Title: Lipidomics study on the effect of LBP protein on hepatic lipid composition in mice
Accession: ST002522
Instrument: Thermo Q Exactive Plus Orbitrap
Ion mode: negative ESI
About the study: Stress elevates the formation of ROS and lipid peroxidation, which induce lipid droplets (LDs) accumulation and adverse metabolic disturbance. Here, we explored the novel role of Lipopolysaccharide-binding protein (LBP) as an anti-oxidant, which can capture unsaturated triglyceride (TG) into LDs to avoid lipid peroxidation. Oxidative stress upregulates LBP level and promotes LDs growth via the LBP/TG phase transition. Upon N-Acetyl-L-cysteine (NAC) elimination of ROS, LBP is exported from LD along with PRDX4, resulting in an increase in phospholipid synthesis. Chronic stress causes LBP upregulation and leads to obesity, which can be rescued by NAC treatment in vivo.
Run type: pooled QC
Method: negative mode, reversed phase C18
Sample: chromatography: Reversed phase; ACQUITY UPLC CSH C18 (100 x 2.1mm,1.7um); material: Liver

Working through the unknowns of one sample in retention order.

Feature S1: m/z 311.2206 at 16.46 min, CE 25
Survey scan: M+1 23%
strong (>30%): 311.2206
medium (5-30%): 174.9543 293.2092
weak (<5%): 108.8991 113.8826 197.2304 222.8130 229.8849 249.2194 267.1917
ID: Tentative composition C18H31O4-.

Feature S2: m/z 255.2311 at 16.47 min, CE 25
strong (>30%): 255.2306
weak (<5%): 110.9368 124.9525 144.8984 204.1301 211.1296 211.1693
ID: Tentative composition C16H31O2-. Possibly formed in the source. The spectrum may be mixed.

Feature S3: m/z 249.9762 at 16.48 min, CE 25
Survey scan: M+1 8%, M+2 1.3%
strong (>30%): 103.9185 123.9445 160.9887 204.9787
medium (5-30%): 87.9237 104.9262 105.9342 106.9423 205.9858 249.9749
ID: Likely inorganic or metal-containing ion. Estimated probability 0.80.

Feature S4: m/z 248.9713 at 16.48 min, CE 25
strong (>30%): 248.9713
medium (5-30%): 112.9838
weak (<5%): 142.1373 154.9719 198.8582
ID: Likely inorganic or metal-containing ion. Estimated probability 0.65.

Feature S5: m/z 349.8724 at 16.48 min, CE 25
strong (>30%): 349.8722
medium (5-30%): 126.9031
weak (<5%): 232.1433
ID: Likely inorganic or metal-containing ion. A better scan would help confirm this. Estimated probability 0.78.

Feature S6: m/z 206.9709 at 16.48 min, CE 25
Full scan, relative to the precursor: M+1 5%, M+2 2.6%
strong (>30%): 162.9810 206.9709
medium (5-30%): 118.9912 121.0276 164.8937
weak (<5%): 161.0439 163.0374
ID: Likely inorganic or metal-containing ion. A better scan would help confirm this. Estimated probability 0.78.

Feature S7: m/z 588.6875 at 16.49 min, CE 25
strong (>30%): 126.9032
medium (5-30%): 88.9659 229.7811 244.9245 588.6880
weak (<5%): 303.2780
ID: Likely inorganic or metal-containing ion. A better scan would help confirm this. Estimated probability 0.78.

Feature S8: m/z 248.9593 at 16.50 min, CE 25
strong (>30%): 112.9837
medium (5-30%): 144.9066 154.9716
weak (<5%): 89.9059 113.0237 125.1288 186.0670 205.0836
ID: Likely inorganic or metal-containing ion. Estimated probability 0.65. The spectrum may be mixed.
